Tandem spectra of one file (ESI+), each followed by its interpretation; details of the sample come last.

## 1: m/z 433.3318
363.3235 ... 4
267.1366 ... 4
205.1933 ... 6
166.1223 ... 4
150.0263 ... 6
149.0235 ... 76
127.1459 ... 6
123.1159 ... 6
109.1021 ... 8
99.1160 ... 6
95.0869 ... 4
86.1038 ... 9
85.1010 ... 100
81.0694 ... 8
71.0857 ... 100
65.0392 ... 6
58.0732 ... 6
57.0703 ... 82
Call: Ion C27H45O4+, likely [M+H]+ of C27H44O4; structure open. (p = 0.89). tR 9.7 min.
Peaks:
- m/z 149.0235 C8H5O3+
- m/z 123.1159 C9H15+
- m/z 99.1160 C7H15+
- m/z 85.1010 C6H13+
- m/z 81.0694 C6H9+
- m/z 71.0857 C5H11+
- m/z 65.0392 C5H5+
- m/z 57.0703 C4H9+
Ranked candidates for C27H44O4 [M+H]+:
- 14% CC(C)CCCCCCCOC(=O)c1ccccc1C(=O)OCCCCCCC(C)C
- 9% 2-O-decyl 1-O-nonyl benzene-1,2-dicarboxylate, CCCCCCCCCCOC(=O)c1ccccc1C(=O)OCCCCCCCCC
- 77% something else

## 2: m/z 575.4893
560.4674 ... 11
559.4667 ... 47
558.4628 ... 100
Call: Ion formula probably C34H63N4O3+. (p = 0.57). tR 9.5 min.
Peaks:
- m/z 558.4628 C34H60N3O3+

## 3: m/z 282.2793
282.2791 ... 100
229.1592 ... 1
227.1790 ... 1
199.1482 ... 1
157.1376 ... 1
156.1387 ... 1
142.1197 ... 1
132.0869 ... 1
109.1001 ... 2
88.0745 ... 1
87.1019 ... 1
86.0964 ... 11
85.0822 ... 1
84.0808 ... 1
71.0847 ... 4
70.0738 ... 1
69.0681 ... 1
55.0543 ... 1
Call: Tentatively the lipid FA 13:0 amide of piperidine (C18H35NO, [M+H]+). (p = 0.58). tR 6.8 min.
Peaks:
- m/z 282.2791 C18H36NO+ (precursor)
- m/z 156.1387 C9H18NO+
- m/z 86.0964 C5H12N+
- m/z 84.0808 C5H10N+
- m/z 71.0847 C5H11+
- m/z 55.0543 C4H7+

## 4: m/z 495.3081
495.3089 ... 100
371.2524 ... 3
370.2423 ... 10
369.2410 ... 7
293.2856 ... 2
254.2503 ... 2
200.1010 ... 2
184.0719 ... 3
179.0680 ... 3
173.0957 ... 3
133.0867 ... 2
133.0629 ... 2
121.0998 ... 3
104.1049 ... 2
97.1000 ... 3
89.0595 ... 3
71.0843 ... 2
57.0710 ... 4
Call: Fragments with one fitting formula: 133.0867 C6H13O3+, 89.0595 C4H9O2+. Possible markers: 133.0867 (polyethylene glycol unit), 89.0595 (polyethylene glycol unit). No formula scored well. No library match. tR 7.0 min.

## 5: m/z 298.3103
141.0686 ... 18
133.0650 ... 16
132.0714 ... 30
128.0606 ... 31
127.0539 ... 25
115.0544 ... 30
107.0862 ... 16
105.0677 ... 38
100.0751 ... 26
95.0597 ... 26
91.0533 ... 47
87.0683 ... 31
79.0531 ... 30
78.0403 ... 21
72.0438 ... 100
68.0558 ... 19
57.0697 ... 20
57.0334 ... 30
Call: Ion C19H40NO+, likely [M+H]+ of C19H39NO; structure open. tR 8.3 min.

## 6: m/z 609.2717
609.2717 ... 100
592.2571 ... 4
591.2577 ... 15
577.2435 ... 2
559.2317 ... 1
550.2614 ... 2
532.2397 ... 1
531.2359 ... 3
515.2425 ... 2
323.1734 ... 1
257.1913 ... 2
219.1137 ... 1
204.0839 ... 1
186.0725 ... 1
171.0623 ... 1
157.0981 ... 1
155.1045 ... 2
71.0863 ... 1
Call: Ion formula probably C35H37N4O6+. (p = 0.82). tR 6.4 min.
Peaks:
- m/z 609.2717 C35H37N4O6+ (precursor)
- m/z 591.2577 C35H35N4O5+
- m/z 577.2435 C34H33N4O5+
- m/z 559.2317 C34H31N4O4+
- m/z 323.1734 C20H23N2O2+
- m/z 257.1913 C18H25O+
- m/z 219.1137 C12H15N2O2+
- m/z 186.0725 C3H12N3O6+
- m/z 71.0863 C5H11+

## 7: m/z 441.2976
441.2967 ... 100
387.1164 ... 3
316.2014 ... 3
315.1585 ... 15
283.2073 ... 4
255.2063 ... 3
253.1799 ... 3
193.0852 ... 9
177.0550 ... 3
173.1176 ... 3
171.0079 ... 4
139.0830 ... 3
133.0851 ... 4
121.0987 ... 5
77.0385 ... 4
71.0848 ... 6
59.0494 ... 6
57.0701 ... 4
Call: Ion formula probably C26H42NaO4+. Class: Benzene and substituted derivatives. (p = 0.69). tR 9.7 min.
Peaks:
- m/z 441.2967 C26H42NaO4+ (precursor)
- m/z 253.1799 C15H25O3+
- m/z 193.0852 C11H13O3+
- m/z 177.0550 C10H9O3+
- m/z 173.1176 C9H17O3+
- m/z 77.0385 C6H5+
- m/z 71.0848 C5H11+
- m/z 59.0494 C3H7O+
- m/z 57.0701 C4H9+
Ranked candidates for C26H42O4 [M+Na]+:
- 25% Diisononyl phthalate, CC(C)CCCCCCOC(=O)c1ccccc1C(=O)OCCCCCCC(C)C
- 7% Bis(3,5,5-trimethylhexyl) phthalate, CC(CCOC(=O)c1ccccc1C(=O)OCCC(C)CC(C)(C)C)CC(C)(C)C
- 5% bis(2-ethylheptyl) benzene-1,2-dicarboxylate, CCCCCC(CC)COC(=O)c1ccccc1C(=O)OCC(CC)CCCCC
- 63% something else

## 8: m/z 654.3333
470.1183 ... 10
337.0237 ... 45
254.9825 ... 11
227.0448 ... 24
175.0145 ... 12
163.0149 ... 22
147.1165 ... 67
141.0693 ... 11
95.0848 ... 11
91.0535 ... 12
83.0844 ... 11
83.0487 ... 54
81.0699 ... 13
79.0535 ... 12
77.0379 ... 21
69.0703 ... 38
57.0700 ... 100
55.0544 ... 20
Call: Ion C33H54NO8P2+, likely [M+NH4]+ of C33H50O8P2; structure open. (p = 0.70). tR 7.1 min.
Peaks:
- m/z 337.0237 C11H15O8P2+
- m/z 254.9825 C6H9O7P2+
- m/z 175.0145 C6H8O4P+
- m/z 163.0149 C5H8O4P+
- m/z 147.1165 C11H15+
- m/z 141.0693 C11H9+
- m/z 95.0848 C7H11+
- m/z 91.0535 C7H7+
- m/z 83.0487 C5H7O+
- m/z 81.0699 C6H9+
- m/z 79.0535 C6H7+
- m/z 77.0379 C6H5+
- m/z 69.0703 C5H9+
- m/z 57.0700 C4H9+
- m/z 55.0544 C4H7+
Ranked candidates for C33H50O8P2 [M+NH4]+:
- 41% CC(C)(C)c1ccc(OP2(=O)OCC3(CO2)COP(=O)(Oc2ccc(C(C)(C)C)cc2C(C)(C)C)OC3)c(C(C)(C)C)c1
- 59% something else

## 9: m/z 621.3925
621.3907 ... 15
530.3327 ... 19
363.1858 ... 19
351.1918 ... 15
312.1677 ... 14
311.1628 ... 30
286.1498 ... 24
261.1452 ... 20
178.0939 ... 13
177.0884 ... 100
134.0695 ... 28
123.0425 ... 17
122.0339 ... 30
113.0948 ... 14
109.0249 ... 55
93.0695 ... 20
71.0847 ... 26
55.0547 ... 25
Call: Fragments with one fitting formula: 93.0695 C7H9+, 71.0847 C5H11+, 55.0547 C4H7+. No formula scored well. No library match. tR 7.4 min.

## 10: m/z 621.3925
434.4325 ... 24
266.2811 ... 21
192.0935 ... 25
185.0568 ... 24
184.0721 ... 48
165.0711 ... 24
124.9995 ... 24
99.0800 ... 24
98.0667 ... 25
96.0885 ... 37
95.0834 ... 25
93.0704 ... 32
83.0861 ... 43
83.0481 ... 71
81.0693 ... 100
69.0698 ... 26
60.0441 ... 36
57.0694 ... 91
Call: Fragments with one fitting formula: 93.0704 C7H9+, 83.0861 C6H11+, 81.0693 C6H9+, 69.0698 C5H9+, 60.0441 C2H6NO+, 57.0694 C4H9+. No formula scored well. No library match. tR 6.4 min.

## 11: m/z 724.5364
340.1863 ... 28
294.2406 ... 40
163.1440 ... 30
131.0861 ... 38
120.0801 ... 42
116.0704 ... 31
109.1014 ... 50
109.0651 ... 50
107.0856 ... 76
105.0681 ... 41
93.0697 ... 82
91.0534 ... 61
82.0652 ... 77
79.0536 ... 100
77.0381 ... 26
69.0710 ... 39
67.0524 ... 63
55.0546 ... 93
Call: Probably HexCer 35:4;O3, C41H73NO9, as [M+H]+. This scan alone may not settle the call. (p = 0.71). tR 8.7 min.
Peaks:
- m/z 340.1863 C18H28O6+•
- m/z 131.0861 C10H11+
- m/z 120.0801 C8H10N+
- m/z 116.0704 C5H10NO2+
- m/z 109.1014 C8H13+
- m/z 109.0651 C7H9O+
- m/z 107.0856 C8H11+
- m/z 93.0697 C7H9+
- m/z 91.0534 C7H7+
- m/z 82.0652 C5H8N+
- m/z 79.0536 C6H7+
- m/z 77.0381 C6H5+
- m/z 55.0546 C4H7+

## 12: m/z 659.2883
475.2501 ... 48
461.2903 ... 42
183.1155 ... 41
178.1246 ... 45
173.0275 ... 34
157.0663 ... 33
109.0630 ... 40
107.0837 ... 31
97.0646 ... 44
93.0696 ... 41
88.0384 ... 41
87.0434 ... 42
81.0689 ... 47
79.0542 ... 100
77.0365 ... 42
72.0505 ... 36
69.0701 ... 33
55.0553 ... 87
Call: Ion formula probably C33H50NaO8P2+. This ion alone may not settle the call. (p = 0.73). tR 7.1 min.
Peaks:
- m/z 109.0630 C5H10NaO+
- m/z 97.0646 C6H9O+
- m/z 93.0696 C7H9+
- m/z 87.0434 C4H7O2+
- m/z 81.0689 C6H9+
- m/z 79.0542 C6H7+
- m/z 69.0701 C5H9+

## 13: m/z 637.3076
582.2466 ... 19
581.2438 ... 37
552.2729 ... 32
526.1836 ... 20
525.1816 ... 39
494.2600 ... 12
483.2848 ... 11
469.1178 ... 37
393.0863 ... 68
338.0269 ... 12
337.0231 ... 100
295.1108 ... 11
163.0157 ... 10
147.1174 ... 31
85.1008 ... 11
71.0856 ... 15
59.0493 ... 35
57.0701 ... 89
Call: Ion formula probably C33H51O8P2+. This scan alone may not settle the call. (p = 0.73). tR 7.1 min.
Peaks:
- m/z 581.2438 C29H43O8P2+
- m/z 525.1816 C25H35O8P2+
- m/z 494.2600 C30H39O4P+•
- m/z 469.1178 C21H27O8P2+
- m/z 393.0863 C15H23O8P2+
- m/z 337.0231 C11H15O8P2+
- m/z 163.0157 C5H8O4P+
- m/z 147.1174 C11H15+
- m/z 85.1008 C6H13+
- m/z 71.0856 C5H11+
- m/z 59.0493 C3H7O+
- m/z 57.0701 C4H9+
Ranked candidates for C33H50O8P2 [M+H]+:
- 30% CC(C)(C)c1ccc(OP2(=O)OCC3(CO2)COP(=O)(Oc2ccc(C(C)(C)C)cc2C(C)(C)C)OC3)c(C(C)(C)C)c1
- 70% something else

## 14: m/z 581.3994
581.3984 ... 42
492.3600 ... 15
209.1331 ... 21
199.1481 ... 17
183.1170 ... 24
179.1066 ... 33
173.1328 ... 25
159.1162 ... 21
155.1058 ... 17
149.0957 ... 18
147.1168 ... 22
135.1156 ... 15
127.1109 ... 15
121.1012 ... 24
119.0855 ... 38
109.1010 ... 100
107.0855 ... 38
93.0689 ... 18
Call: Candidate ion formulas, none certain: C40H53O3+ (score 0.69, explains 96%). Top candidate: [M+H]+ of C40H52O3. Assuming C40H53O3+: assigned ions: 209.1331 C16H17+, 199.1481 C15H19+, 183.1170 C14H15+, 179.1066 C11H15O2+, 173.1328 C13H17+, 159.1162 C12H15+, 155.1058 C9H15O2+, 149.0957 C10H13O+, 147.1168 C11H15+, 127.1109 C8H15O+, 121.1012 C9H13+, 119.0855 C9H11+, 109.1010 C8H13+, 107.0855 C8H11+, 93.0689 C7H9+. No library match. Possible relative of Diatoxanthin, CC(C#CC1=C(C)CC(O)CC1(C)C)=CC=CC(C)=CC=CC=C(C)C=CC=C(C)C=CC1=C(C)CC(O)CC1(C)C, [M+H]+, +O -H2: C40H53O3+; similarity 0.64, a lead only. tR 8.0 min.

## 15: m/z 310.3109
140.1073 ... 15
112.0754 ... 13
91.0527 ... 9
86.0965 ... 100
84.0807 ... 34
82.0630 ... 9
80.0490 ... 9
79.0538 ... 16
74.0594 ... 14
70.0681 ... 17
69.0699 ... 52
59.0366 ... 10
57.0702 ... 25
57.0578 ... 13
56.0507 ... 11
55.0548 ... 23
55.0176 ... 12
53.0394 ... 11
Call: Ion formula probably C20H40NO+. (p = 0.60). tR 8.2 min.
Peaks:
- m/z 140.1073 C8H14NO+
- m/z 112.0754 C6H10NO+
- m/z 86.0965 C5H12N+
- m/z 84.0807 C5H10N+
- m/z 80.0490 C5H6N+
- m/z 79.0538 C6H7+
- m/z 74.0594 C3H8NO+
- m/z 69.0699 C5H9+
- m/z 57.0702 C4H9+
- m/z 55.0548 C4H7+
- m/z 55.0176 C3H3O+
- m/z 53.0394 C4H5+

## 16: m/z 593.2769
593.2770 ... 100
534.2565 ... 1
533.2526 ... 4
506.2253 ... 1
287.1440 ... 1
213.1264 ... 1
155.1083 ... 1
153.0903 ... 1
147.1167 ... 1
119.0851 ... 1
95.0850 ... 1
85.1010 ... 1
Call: Ion formula probably C35H37N4O5+. Class: Tetrapyrroles and derivatives. This scan alone may not settle the call. (p = 0.80). tR 7.1 min.
Peaks:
- m/z 593.2770 C35H37N4O5+ (precursor)
- m/z 533.2526 C33H33N4O3+
- m/z 287.1440 C21H19O+
- m/z 213.1264 C15H17O+
- m/z 153.0903 C9H13O2+
- m/z 147.1167 C11H15+
- m/z 119.0851 C9H11+
- m/z 95.0850 C7H11+
- m/z 85.1010 C6H13+

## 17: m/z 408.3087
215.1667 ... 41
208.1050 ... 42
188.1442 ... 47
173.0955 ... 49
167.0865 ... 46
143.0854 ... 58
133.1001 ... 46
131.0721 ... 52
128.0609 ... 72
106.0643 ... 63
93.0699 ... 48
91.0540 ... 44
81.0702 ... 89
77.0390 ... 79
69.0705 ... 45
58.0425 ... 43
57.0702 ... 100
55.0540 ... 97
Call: Fragments with one fitting formula: 143.0854 C11H11+, 106.0643 C7H8N+, 93.0699 C7H9+, 91.0540 C7H7+, 81.0702 C6H9+, 77.0390 C6H5+, 69.0705 C5H9+, 57.0702 C4H9+, 55.0540 C4H7+. Possible markers: 91.0540 (benzyl or tropylium). Candidate ion formulas, none certain: C24H42NO4+ (score 0.18, explains 68%). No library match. tR 7.1 min.

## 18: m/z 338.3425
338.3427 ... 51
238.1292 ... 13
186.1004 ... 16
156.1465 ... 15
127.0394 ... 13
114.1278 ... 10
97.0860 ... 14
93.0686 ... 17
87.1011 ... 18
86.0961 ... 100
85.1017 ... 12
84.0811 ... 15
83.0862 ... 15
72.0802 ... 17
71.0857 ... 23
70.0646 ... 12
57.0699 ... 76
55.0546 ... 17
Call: Ion formula probably C22H44NO+. (p = 0.60). tR 9.4 min.
Peaks:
- m/z 338.3427 C22H44NO+ (precursor)
- m/z 114.1278 C7H16N+
- m/z 86.0961 C5H12N+
- m/z 85.1017 C6H13+
- m/z 84.0811 C5H10N+
- m/z 83.0862 C6H11+
- m/z 72.0802 C4H10N+
- m/z 71.0857 C5H11+
- m/z 70.0646 C4H8N+
- m/z 57.0699 C4H9+
- m/z 55.0546 C4H7+

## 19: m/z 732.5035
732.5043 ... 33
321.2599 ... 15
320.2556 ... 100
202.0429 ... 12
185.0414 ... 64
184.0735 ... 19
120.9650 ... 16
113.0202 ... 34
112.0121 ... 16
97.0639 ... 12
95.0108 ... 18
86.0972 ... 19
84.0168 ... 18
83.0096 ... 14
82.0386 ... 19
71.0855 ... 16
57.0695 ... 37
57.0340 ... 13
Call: Tentatively the lipid HexCer 34:4;O3 (C40H71NO9, [M+Na]+). This ion alone may not settle the call. (p = 0.59). tR 8.1 min.
Peaks:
- m/z 732.5043 C40H71NNaO9+ (precursor)
- m/z 320.2556 C18H35NNaO2+
- m/z 185.0414 C6H10NaO5+
- m/z 184.0735 C10H11NNaO+
- m/z 113.0202 C3H6NaO3+
- m/z 97.0639 C6H9O+
- m/z 95.0108 C3H4NaO2+
- m/z 86.0972 C5H12N+
- m/z 83.0096 C2H4NaO2+
- m/z 71.0855 C5H11+
- m/z 57.0695 C4H9+
- m/z 57.0340 C3H5O+

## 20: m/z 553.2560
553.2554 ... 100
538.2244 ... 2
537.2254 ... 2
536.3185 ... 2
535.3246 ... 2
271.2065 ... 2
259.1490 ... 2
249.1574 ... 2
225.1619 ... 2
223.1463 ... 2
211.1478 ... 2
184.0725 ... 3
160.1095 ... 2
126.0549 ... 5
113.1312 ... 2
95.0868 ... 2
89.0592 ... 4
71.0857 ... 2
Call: Fragments with one fitting formula: 89.0592 C4H9O2+, 71.0857 C5H11+. Possible markers: 89.0592 (polyethylene glycol unit). No formula scored well. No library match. tR 6.9 min.

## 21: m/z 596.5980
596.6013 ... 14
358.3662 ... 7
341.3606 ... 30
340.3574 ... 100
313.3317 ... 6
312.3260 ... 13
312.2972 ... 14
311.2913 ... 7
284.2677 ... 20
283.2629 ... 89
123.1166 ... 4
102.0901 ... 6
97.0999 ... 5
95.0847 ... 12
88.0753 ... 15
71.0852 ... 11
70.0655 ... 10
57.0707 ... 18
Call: Ion formula probably C38H78NO3+. (p = 0.59). tR 9.7 min.
Peaks:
- m/z 596.6013 C38H78NO3+ (precursor)
- m/z 358.3662 C22H48NO2+
- m/z 340.3574 C22H46NO+
- m/z 312.3260 C20H42NO+
- m/z 283.2629 C18H35O2+
- m/z 95.0847 C7H11+
- m/z 88.0753 C4H10NO+
- m/z 71.0852 C5H11+
- m/z 70.0655 C4H8N+
- m/z 57.0707 C4H9+

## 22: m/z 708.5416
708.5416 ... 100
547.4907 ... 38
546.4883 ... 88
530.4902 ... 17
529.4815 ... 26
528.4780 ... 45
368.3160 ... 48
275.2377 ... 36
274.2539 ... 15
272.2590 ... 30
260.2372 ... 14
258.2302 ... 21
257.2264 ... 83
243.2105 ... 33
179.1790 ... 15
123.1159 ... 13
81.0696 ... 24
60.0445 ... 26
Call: Ion C41H74NO8+, likely [M+H-H2O]+ of C41H75NO9; structure open. (p = 0.82). tR 9.1 min.
Peaks:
- m/z 708.5416 C41H74NO8+ (precursor)
- m/z 546.4883 C35H64NO3+
- m/z 529.4815 C32H65O5+
- m/z 528.4780 C35H62NO2+
- m/z 368.3160 C22H42NO3+
- m/z 275.2377 C19H31O+
- m/z 274.2539 C19H32N+
- m/z 272.2590 C16H34NO2+
- m/z 260.2372 C18H30N+
- m/z 257.2264 C19H29+
- m/z 243.2105 C18H27+
- m/z 179.1790 C13H23+
- m/z 123.1159 C9H15+
- m/z 81.0696 C6H9+
- m/z 60.0445 C2H6NO+

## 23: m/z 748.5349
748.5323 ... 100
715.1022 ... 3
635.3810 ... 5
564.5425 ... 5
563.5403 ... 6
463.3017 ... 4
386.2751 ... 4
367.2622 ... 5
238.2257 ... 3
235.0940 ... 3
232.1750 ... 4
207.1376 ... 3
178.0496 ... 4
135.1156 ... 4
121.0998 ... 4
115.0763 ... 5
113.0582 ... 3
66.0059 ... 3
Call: Ion formula probably C41H75NNaO9+. This scan alone may not settle the call. tR 9.3 min.

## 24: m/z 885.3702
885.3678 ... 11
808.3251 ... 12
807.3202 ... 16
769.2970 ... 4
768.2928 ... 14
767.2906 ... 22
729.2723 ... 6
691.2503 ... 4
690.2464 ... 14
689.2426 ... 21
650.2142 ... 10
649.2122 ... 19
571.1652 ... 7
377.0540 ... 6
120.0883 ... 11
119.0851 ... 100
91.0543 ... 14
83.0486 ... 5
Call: Tentatively CC(C)(c1ccccc1)c1ccc(OP2(=O)OCC3(CO2)COP(=O)(Oc2ccc(C(C)(C)c4ccccc4)cc2C(C)(C)c2ccccc2)OC3)c(C(C)(C)c2ccccc2)c1 (C53H58O8P2, [M+H]+). This scan alone may not settle the call. (p = 0.60). tR 8.7 min.
Peaks:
- m/z 885.3678 C53H59O8P2+ (precursor)
- m/z 808.3251 C47H54O8P2+•
- m/z 807.3202 C47H53O8P2+
- m/z 729.2723 C41H47O8P2+
- m/z 650.2142 C42H36O3P2+•
- m/z 377.0540 C14H19O8P2+
- m/z 119.0851 C9H11+
- m/z 91.0543 C7H7+
- m/z 83.0486 C5H7O+
Ranked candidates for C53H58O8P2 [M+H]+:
- 60% CC(C)(c1ccccc1)c1ccc(OP2(=O)OCC3(CO2)COP(=O)(Oc2ccc(C(C)(C)c4ccccc4)cc2C(C)(C)c2ccccc2)OC3)c(C(C)(C)c2ccccc2)c1
- 40% something else

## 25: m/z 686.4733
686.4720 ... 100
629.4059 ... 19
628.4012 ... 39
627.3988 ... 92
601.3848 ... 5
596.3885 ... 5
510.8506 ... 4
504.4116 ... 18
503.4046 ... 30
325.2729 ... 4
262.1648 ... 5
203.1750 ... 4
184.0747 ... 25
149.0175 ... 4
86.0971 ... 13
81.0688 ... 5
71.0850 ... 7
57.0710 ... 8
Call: Probably PC 27:0, C35H70NO8P, as [M+Na]+. (p = 0.75). tR 6.7 min.
Peaks:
- m/z 686.4720 C35H70NNaO8P+ (precursor)
- m/z 627.3988 C32H61NaO8P+
- m/z 601.3848 C30H59NaO8P+
- m/z 503.4046 C30H56NaO4+
- m/z 262.1648 C12H24NO5+
- m/z 184.0747 C12H10NO+
- m/z 86.0971 C5H12N+
- m/z 71.0850 C5H11+

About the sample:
Sample origin: Tunicata
Mass spectrometer: 6545 Q-TOF LC/MS
Preparation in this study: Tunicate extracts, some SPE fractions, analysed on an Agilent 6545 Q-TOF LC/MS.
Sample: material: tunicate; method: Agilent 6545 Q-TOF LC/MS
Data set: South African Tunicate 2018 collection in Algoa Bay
